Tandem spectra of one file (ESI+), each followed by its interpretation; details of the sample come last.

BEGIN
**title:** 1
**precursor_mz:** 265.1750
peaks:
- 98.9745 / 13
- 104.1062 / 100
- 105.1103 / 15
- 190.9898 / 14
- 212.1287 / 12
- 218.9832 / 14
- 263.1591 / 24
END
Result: By mass alone: 104.1062 C5H14NO+. Often a marker: 104.1062 (choline); isomers are possible. Ranked ion formulas (unconfirmed): C11H25N2O5+ (45% of fragment height). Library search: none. tR 0.2 min.

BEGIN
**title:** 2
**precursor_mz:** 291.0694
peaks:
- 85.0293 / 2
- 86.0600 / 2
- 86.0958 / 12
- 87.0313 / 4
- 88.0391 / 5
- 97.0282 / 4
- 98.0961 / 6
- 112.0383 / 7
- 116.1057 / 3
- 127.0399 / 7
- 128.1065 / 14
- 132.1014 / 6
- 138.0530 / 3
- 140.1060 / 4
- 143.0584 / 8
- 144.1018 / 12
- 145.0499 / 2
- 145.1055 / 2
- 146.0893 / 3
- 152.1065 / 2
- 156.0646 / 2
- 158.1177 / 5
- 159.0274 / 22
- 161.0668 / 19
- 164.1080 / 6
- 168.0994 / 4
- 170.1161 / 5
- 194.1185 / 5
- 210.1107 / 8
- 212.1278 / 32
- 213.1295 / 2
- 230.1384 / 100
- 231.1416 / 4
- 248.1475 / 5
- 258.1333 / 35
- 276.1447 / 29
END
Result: The ion is C10H12N4NaO5+. Much of the strong signal is not assigned to this ion. tR 0.4 min.

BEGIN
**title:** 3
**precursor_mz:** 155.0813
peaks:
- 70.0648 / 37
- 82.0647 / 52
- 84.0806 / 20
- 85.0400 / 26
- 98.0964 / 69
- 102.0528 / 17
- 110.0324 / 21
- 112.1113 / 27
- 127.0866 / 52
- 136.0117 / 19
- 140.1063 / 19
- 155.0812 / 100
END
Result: The ion is C7H11N2O2+. Class: Carboxylic acids and derivatives. Estimated probability 1.00. tR 0.4 min.
Peaks:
  155.0812 = C7H11N2O2+ precursor
  127.0866 = C6H11N2O+ (loss of CO)
  85.0400 = C3H5N2O+ (loss of C4H6O)
  84.0806 = C5H10N+ (loss of C2HNO2)
  82.0647 = C5H8N+ (loss of C2H3NO2)
  70.0648 = C4H8N+ (loss of C3H3NO2)

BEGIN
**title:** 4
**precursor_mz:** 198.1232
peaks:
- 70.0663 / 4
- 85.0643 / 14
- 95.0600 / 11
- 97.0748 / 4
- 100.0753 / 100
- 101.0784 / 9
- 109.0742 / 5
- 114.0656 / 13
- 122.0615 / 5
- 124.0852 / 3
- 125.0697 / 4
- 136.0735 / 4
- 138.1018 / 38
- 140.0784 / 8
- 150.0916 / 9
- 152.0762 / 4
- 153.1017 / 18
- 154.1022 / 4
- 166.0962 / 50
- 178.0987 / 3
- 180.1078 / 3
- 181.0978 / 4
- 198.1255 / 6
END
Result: Ion C9H16N3O2+, likely [M+H]+ of C9H15N3O2; structure open. A better scan would help confirm this. Estimated probability 0.76. tR 0.5 min.
Peaks:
  166.0962 = C8H12N3O+ (loss of CH4O)
  153.1017 = C8H13N2O+ (loss of CH3NO)
  138.1018 = C7H12N3+ (loss of C2H4O2)
  114.0656 = C4H8N3O+ (loss of C5H8O)
  100.0753 = C5H10NO+ (loss of C4H6N2O)
  95.0600 = C5H7N2+
  85.0643 = C5H9O+

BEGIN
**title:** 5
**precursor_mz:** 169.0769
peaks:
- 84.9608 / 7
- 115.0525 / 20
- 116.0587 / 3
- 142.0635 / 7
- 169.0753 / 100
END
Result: Best ion formula, uncertain: C11H9N2+. A better scan would help confirm this. tR 3.0 min.

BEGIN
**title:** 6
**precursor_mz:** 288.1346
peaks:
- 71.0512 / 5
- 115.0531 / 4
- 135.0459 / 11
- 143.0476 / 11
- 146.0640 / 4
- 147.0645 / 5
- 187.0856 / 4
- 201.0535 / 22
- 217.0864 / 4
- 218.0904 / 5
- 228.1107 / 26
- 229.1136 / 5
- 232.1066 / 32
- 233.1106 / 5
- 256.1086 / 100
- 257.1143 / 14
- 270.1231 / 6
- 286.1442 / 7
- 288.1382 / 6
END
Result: Losses from the precursor: CH4O to 256.1086. Ranked ion formulas (unconfirmed): C15H18N3O3+ (60% of fragment height). If right, neutral C15H17N3O3, [M+H]+. Assuming C15H18N3O3+: peaks explained: 270.1231 C15H16N3O2+, 256.1086 C14H14N3O2+, 232.1066 C12H14N3O2+, 217.0864 C13H13O3+, 201.0535 C12H9O3+, 115.0531 C9H7+. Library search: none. tR 3.4 min.

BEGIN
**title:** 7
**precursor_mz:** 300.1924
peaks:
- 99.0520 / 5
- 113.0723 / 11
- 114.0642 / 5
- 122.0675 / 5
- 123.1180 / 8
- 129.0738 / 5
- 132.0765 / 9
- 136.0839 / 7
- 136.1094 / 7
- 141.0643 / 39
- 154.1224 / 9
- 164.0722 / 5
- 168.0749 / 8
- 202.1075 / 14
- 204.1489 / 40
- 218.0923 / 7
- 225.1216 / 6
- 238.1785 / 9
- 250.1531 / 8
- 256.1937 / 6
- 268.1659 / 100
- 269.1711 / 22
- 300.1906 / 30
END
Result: Losses from the precursor: CH4O to 268.1659. By mass alone: 154.1224 C9H16NO+. Formula: undetermined. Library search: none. tR 3.5 min.

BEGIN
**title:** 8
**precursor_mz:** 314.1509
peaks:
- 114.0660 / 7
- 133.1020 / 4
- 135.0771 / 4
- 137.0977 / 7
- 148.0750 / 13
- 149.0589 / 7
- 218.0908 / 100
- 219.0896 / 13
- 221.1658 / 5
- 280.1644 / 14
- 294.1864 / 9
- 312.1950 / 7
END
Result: Ranked ion formulas (unconfirmed): C17H20N3O3+ (46% of fragment height). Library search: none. tR 3.8 min.

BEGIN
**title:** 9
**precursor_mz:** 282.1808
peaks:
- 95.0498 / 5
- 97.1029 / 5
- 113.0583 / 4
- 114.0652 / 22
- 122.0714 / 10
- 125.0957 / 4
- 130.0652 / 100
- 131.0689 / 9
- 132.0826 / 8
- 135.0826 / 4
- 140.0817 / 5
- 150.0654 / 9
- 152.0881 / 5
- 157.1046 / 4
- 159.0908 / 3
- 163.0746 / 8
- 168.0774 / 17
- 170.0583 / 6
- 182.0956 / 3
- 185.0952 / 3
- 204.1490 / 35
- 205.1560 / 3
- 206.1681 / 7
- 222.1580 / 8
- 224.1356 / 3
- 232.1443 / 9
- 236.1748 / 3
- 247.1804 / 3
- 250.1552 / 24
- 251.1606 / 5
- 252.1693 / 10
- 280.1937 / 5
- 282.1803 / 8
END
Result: Best ion formula, uncertain: C14H24N3O3+. A better scan would help confirm this. Estimated probability 0.86. tR 3.8 min.
Peaks:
  282.1803 = C14H24N3O3+ precursor
  252.1693 = C13H22N3O2+ (loss of CH2O)
  250.1552 = C13H20N3O2+ (loss of CH4O)
  232.1443 = C13H18N3O+ (loss of CH6O2)
  204.1490 = C12H18N3+ (loss of C2H6O3)
  168.0774 = C9H12O3+•
  163.0746 = C10H11O2+
  150.0654 = C7H8N3O+
  140.0817 = C6H10N3O+
  130.0652 = C9H8N+
  122.0714 = C6H8N3+
  114.0652 = C4H8N3O+
  95.0498 = C6H7O+

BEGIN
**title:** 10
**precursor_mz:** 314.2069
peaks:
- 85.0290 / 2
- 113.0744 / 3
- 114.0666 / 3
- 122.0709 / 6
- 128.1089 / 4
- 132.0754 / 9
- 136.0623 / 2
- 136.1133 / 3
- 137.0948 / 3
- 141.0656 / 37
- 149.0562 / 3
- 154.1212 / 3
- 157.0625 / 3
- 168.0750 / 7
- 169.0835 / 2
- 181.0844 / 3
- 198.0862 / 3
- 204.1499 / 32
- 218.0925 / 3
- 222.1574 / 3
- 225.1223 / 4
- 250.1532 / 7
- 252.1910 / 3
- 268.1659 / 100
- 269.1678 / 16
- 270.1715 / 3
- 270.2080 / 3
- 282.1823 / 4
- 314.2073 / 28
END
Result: By mass alone: 141.0656 C6H9N2O2+. Ranked ion formulas (unconfirmed): C15H28N3O4+ (68% of fragment height). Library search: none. tR 3.9 min.

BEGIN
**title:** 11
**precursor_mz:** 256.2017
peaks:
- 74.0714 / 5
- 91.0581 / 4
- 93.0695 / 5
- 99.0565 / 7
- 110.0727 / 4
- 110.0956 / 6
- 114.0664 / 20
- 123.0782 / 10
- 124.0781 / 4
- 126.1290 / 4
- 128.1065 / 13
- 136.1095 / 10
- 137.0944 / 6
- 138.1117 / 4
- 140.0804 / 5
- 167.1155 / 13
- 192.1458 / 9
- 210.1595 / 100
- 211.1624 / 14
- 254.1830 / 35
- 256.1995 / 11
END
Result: Losses from the precursor: C2H6O to 210.1595. By mass alone: 110.0956 C7H12N+. Formula: undetermined. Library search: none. tR 4.1 min.

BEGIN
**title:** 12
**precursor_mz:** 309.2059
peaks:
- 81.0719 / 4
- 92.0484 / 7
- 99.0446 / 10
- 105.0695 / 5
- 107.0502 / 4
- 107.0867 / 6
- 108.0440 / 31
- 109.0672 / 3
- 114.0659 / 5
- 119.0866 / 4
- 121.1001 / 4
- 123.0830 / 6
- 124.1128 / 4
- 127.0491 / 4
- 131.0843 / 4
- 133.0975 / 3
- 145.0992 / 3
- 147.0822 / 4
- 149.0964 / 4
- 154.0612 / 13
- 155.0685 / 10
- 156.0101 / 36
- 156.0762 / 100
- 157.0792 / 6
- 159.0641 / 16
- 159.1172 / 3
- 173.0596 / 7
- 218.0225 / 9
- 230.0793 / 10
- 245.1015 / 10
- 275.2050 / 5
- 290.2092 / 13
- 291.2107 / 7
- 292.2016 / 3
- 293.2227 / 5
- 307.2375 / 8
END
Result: By mass alone: 99.0446 C5H7O2+, 92.0484 C6H6N+. Formula: undetermined. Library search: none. tR 4.3 min.

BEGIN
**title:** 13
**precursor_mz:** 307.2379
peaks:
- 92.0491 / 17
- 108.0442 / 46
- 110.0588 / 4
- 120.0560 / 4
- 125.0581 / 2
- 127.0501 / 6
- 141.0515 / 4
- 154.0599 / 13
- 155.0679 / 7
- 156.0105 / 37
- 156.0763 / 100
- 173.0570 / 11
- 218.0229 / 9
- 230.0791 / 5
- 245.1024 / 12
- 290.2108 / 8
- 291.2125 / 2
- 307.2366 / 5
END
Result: Best ion formula, uncertain: C18H31N2O2+. Much of the strong signal is not assigned to this ion. tR 4.4 min.

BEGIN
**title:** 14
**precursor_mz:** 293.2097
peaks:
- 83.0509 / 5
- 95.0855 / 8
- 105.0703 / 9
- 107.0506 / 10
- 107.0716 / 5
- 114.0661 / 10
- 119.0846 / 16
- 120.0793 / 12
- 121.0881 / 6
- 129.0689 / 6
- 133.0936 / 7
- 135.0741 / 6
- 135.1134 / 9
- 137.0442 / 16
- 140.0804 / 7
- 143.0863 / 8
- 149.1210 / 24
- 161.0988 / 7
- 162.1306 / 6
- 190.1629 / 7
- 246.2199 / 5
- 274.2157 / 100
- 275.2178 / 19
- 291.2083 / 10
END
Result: By mass alone: 119.0846 C9H11+, 105.0703 C8H9+, 95.0855 C7H11+. Formula: undetermined. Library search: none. tR 4.7 min.

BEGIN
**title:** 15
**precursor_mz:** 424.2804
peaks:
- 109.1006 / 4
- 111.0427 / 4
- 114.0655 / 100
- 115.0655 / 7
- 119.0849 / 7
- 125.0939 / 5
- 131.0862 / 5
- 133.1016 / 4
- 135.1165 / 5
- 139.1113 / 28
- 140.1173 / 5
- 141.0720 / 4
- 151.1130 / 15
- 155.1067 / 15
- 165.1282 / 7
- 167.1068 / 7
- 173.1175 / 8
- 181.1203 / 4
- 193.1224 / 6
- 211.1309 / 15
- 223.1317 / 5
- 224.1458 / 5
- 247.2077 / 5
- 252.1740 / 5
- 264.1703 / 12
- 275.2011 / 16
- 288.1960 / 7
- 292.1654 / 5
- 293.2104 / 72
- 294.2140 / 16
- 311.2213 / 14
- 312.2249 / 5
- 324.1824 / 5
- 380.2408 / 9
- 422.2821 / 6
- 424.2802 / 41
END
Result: Ranked ion formulas (unconfirmed): C22H38N3O5+ (85% of fragment height). If right, neutral C22H37N3O5, [M+H]+. Assuming C22H38N3O5+: peaks explained: 380.2408 C21H34NO5+, 311.2213 C18H31O4+, 293.2104 C18H29O3+, 292.1654 C15H22N3O3+, 288.1960 C18H26NO2+, 275.2011 C18H27O2+, 264.1703 C14H22N3O2+, 223.1317 C13H19O3+, 193.1224 C12H17O2+, 173.1175 C9H17O3+, 167.1068 C10H15O2+, 155.1067 C9H15O2+, 139.1113 C9H15O+, 135.1165 C10H15+, 133.1016 C10H13+, 119.0849 C9H11+, 114.0655 C4H8N3O+, 109.1006 C8H13+. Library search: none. tR 4.8 min.

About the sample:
Source given for the study: food metagenome
MS platform: maXis
Run details: method: C18 reverse phase, positive ESI, maXis Impact HD; extract: ethanol-water (19:1)
Title: GFOP - Food - Plate1-26;28
Tags: Food, Global FoodOmics, GFOP, Beverage
Accession: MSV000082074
